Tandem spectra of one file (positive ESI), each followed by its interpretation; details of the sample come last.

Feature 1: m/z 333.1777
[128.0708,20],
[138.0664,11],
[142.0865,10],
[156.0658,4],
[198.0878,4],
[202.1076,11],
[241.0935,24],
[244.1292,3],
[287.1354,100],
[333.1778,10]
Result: Neutral losses: C2H6O to 287.1354. Tentative formulas, best first: C13H25N4O6+ (87% of fragment height). The first would be C13H24N4O6 as [M+H]+. Assuming C13H25N4O6+: fragment formulas: 287.1354 C11H19N4O5+, 202.1076 C9H16NO4+, 156.0658 C7H10NO3+, 142.0865 C7H12NO2+, 138.0664 C6H8N3O+, 128.0708 C6H10NO2+. Eluted at 2.2 min.

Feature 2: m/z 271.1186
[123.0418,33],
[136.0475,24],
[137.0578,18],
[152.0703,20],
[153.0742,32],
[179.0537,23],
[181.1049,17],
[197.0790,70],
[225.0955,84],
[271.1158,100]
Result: Unknown. Eluted at 2.2 min.

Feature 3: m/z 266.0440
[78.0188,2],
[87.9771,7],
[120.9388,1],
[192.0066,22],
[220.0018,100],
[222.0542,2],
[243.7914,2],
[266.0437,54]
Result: Neutral losses: C2H6O to 220.0018. Eluted at 2.5 min.

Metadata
Instrument: Q Exactive
Material: synthetic conjugated bile acid mixture (bile acids CA, CDCA, DCA, HDCA, UDCA, aMCA, bMCA, gMCA with amino acids)
Method: Q Exactive, positive mode LC-MS/MS
Run type: standard
Data set: Synthetic Conjugated Bile Acid Mixtures qexactive
Tags: bile acids, synthesis, standards
